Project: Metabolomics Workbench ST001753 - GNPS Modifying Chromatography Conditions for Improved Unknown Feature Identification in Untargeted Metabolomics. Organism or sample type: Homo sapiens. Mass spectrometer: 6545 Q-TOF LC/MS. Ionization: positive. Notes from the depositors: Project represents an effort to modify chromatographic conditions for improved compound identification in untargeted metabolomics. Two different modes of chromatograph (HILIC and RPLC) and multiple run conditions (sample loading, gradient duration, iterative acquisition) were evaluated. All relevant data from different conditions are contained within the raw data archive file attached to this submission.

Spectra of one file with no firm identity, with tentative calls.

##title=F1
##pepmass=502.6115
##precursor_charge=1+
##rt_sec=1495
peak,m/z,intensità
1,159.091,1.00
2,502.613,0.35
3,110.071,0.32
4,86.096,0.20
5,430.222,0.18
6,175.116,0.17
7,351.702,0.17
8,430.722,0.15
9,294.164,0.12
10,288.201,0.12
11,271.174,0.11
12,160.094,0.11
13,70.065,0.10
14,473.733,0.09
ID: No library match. No formula scored well. Low-mass fragments fit 159.091 C10H11N2+, 110.071 C5H8N3+, 86.096 C5H12N+, 70.065 C4H8N+.

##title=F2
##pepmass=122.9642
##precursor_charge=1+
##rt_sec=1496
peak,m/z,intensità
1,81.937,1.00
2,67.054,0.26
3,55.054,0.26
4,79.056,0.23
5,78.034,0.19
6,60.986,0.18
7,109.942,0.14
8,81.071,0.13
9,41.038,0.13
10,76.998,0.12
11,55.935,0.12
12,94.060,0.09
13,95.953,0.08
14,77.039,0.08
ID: Likely iron adduct ion: FeC3H3N2+. This scan alone may not settle the call. Confidence 0.92.

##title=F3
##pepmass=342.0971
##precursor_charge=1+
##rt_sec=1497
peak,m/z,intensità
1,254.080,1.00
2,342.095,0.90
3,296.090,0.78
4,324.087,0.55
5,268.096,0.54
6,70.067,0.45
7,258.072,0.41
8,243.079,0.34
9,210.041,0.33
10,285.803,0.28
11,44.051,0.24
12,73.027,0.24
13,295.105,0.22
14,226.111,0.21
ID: C18H16NO6+; most likely C18H15NO6 as [M+H]+. No structure assigned.

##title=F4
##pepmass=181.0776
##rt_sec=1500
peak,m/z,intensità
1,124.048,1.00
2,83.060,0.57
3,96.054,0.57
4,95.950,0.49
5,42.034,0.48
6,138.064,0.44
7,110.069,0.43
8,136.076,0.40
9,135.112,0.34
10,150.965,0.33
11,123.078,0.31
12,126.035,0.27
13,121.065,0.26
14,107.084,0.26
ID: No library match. No formula scored well.

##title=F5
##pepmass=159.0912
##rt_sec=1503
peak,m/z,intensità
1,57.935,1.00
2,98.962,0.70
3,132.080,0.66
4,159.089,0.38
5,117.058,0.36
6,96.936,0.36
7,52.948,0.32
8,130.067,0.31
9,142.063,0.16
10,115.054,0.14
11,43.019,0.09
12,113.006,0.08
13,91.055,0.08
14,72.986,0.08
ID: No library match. No formula scored well. Neutral losses: NH3 to 142.063, HCN to 132.080. Low-mass fragments fit 132.080 C9H10N+, 115.054 C9H7+, 91.055 C7H7+.

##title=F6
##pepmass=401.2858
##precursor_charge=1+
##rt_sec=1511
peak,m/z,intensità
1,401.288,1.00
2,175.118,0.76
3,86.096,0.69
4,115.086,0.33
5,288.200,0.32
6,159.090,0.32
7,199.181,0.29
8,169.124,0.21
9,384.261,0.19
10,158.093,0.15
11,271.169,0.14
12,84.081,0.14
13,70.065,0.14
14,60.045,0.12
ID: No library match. No formula scored well. Low-mass fragments fit 84.081 C5H10N+, 70.065 C4H8N+, 60.045 C2H6NO+.

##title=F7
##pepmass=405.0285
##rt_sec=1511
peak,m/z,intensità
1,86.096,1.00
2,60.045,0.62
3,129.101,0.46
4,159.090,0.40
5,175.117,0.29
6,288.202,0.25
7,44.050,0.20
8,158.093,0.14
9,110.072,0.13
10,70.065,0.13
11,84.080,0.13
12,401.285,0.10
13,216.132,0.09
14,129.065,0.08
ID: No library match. No formula scored well. Low-mass fragments fit 86.096 C5H12N+, 70.065 C4H8N+.

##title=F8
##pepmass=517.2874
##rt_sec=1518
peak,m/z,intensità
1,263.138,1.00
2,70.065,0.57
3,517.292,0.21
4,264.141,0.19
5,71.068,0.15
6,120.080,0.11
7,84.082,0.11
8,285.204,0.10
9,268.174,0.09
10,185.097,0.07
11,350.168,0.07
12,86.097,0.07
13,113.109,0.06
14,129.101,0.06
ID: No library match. No formula scored well. Low-mass fragments fit 120.080 C8H10N+, 86.097 C5H12N+, 70.065 C4H8N+.

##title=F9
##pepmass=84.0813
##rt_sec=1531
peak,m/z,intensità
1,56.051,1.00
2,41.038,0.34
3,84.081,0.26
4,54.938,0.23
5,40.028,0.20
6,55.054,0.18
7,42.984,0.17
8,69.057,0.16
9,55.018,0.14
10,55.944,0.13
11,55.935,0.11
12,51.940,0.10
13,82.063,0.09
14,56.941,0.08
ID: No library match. No formula scored well. Low-mass fragments fit 55.054 C4H7+, 41.038 C3H5+.

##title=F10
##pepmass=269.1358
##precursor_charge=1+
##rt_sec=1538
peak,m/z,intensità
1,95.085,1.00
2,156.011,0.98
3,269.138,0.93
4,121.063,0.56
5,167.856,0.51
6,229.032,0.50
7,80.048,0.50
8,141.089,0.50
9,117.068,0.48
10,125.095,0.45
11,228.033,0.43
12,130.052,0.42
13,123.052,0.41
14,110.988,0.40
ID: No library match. No formula scored well.

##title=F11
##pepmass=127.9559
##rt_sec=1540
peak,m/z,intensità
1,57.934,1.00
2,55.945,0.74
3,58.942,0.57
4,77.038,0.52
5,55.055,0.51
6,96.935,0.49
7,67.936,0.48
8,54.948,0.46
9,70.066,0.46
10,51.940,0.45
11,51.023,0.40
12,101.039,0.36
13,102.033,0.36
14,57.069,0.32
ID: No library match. No formula scored well. Neutral losses: C2H4O2 to 67.936.

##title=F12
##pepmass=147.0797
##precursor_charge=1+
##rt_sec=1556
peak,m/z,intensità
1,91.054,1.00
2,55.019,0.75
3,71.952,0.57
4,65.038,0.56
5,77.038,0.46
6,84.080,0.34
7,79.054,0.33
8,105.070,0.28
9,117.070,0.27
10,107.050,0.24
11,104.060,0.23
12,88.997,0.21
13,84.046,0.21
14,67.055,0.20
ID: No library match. No formula scored well. Neutral losses: CH2O to 117.070, C2H2O to 105.070. Low-mass fragments fit 117.070 C9H9+, 105.070 C8H9+, 91.054 C7H7+, 84.080 C5H10N+, 79.054 C6H7+.

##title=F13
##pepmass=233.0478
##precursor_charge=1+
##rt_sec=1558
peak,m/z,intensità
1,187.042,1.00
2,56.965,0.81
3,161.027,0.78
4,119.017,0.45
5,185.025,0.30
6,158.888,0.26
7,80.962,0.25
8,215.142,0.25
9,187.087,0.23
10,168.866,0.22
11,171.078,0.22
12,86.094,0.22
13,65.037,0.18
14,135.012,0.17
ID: Tentative composition C9H13O5S+. Much of the strong signal is not assigned to this ion.

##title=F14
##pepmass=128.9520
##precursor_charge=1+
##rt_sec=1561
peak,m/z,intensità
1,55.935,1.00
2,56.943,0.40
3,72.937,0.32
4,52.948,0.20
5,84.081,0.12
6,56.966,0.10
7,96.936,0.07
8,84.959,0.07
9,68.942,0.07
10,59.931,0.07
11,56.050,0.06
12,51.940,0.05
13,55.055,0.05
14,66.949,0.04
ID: Reads as inorganic or metal-containing ion. Confidence 0.80.

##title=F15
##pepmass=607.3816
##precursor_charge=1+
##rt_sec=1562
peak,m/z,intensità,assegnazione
1,213.122,1.00,C8H15N5O2+•
2,70.065,0.38,C4H8N+
3,395.267,0.34,
4,296.193,0.30,C10H26N5O5+
5,607.375,0.17,C30H51N6O7+ (precursor)
6,197.129,0.17,C10H17N2O2+
7,367.266,0.15,C14H35N6O5+
8,214.122,0.13,
9,423.250,0.10,C22H35N2O6+ loss of C8H16N4O
10,501.706,0.09,
11,492.319,0.09,
12,254.075,0.07,
13,411.299,0.07,
14,576.250,0.05,
ID: [M+H]+ of C30H50N6O7; a weak lead is CC(C)C(NC(=O)C1CCCN1)C(=O)NC(C(=O)NC(C(=O)N1CCCC1C(=O)N1CCCC1C(=O)O)C(C)C)C(C)C or something close to it. Likely class: Polypeptides. Confidence 0.56.
Ranked candidates for C30H50N6O7 [M+H]+: CC(C)C(NC(=O)C1CCCN1)C(=O)NC(C(=O)NC(C(=O)N1CCCC1C(=O)N1CCCC1C(=O)O)C(C)C)C(C)C 0.56; other 0.44

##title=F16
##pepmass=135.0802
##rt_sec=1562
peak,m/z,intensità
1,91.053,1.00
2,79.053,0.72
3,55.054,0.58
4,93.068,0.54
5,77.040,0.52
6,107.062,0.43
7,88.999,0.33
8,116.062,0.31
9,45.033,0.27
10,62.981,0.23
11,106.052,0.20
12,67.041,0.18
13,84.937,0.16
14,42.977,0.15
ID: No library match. No formula scored well. Low-mass fragments fit 55.054 C4H7+.

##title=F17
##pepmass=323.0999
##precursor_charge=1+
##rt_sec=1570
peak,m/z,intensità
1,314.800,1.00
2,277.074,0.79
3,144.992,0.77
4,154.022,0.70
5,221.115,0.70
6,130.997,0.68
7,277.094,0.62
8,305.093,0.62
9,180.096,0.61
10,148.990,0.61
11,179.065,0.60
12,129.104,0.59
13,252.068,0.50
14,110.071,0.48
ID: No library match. No formula scored well. Neutral losses: CH2O2 to 277.094. Low-mass fragments fit 110.071 C5H8N3+.

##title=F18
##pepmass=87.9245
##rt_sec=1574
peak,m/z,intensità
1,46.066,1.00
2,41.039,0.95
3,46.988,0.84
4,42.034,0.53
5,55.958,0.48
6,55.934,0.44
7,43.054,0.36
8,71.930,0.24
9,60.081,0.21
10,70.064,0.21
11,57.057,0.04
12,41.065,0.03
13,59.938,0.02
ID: Reads as inorganic or metal-containing ion. Confidence 0.80.

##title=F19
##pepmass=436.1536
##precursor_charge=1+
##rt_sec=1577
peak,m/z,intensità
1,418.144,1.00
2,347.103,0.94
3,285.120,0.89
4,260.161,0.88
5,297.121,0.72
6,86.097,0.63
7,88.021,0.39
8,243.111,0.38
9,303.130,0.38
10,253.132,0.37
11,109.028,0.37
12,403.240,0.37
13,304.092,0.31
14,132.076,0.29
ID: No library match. No formula scored well. Neutral losses: H2O to 418.144.

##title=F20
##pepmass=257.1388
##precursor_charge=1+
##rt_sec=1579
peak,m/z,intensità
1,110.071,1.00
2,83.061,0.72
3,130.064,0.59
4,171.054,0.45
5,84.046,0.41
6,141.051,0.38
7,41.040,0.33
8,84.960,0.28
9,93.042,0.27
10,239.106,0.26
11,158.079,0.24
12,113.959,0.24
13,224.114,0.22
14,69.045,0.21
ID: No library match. No formula scored well. Low-mass fragments fit 110.071 C5H8N3+, 83.061 C4H7N2+, 69.045 C3H5N2+.

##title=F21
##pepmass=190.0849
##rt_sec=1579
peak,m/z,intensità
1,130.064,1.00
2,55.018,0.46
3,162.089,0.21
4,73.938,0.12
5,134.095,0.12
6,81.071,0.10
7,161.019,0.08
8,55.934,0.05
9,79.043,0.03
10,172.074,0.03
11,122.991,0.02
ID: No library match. No formula scored well. Neutral losses: CO to 162.089, C2H4O2 to 130.064. Low-mass fragments fit 130.064 C9H8N+, 55.018 C3H3O+.

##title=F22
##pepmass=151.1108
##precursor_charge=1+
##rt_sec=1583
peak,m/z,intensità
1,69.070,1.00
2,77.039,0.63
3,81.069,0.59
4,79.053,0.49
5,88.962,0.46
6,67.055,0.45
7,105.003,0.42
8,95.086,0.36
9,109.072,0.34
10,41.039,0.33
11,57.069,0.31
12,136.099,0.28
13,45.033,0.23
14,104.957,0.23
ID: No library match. No formula scored well. Low-mass fragments fit 81.069 C6H9+, 77.039 C6H5+, 69.070 C5H9+, 57.069 C4H9+, 45.033 C2H5O+.

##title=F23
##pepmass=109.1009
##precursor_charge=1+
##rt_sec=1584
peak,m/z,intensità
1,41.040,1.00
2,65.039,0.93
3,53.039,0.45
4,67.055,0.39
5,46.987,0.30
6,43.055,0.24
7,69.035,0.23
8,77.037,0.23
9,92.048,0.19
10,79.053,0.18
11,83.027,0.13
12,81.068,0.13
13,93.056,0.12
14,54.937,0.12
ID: Tentative composition C8H13+. The call may need more than this one scan.

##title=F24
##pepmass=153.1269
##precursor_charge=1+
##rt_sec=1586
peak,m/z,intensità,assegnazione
1,43.019,1.00,C2H3O+ loss of C8H14
2,91.053,0.93,C7H7+ loss of C3H10O
3,56.966,0.65,
4,69.071,0.60,C5H9+ loss of C5H8O
5,93.069,0.58,C7H9+ loss of C3H8O
6,43.055,0.51,C3H7+ loss of C7H10O
7,83.930,0.48,
8,79.053,0.47,C6H7+ loss of C4H10O
9,55.054,0.45,C4H7+ loss of C6H10O
10,67.946,0.43,
11,107.085,0.39,C8H11+ loss of C2H6O
12,67.054,0.35,C5H7+ loss of C5H10O
13,99.006,0.34,
14,104.956,0.32,
ID: Tentative composition C10H17O+. Confidence 0.87.

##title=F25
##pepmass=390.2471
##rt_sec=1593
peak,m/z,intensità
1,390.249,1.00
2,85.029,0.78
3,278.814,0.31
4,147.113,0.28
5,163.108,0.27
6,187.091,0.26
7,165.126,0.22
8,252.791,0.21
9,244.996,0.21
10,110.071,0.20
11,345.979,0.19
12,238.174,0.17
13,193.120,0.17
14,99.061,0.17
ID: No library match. No formula scored well. Low-mass fragments fit 147.113 C6H15N2O2+, 110.071 C5H8N3+, 85.029 C4H5O2+.

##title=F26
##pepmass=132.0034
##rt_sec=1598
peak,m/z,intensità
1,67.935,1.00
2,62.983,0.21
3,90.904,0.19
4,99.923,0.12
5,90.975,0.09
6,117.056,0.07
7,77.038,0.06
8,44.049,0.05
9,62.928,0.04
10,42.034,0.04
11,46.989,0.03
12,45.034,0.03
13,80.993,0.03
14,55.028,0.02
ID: Reads as inorganic or metal-containing ion. Confidence 0.80.

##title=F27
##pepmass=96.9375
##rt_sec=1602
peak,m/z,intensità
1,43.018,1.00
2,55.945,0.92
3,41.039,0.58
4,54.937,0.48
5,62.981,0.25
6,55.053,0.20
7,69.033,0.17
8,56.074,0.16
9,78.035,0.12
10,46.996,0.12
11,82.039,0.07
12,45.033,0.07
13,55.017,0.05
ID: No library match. No formula scored well.

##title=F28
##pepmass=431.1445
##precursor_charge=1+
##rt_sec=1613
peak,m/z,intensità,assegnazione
1,237.102,1.00,C15H13N2O+ loss of C6H10O7
2,194.096,0.31,C14H12N+
3,86.097,0.27,
4,159.088,0.13,
5,175.118,0.11,
6,70.066,0.11,
7,238.104,0.07,
8,403.281,0.07,
9,60.046,0.06,
10,294.165,0.05,
11,140.080,0.05,
12,366.192,0.04,
13,313.270,0.04,
14,401.284,0.04,
ID: Tentative composition C21H23N2O8+. Confidence 0.58.

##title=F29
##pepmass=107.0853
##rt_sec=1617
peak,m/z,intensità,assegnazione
1,77.040,1.00,
2,79.053,0.67,C6H7+ loss of C2H4
3,65.039,0.39,C5H5+ loss of C3H6
4,91.055,0.36,C7H7+ loss of CH4
5,80.052,0.28,
6,67.054,0.20,C5H7+ loss of C3H4
7,105.070,0.16,
8,41.040,0.09,
9,71.930,0.08,
10,51.021,0.07,
11,72.937,0.05,
12,77.074,0.03,
ID: The ion is C8H11+. Confidence 1.00.
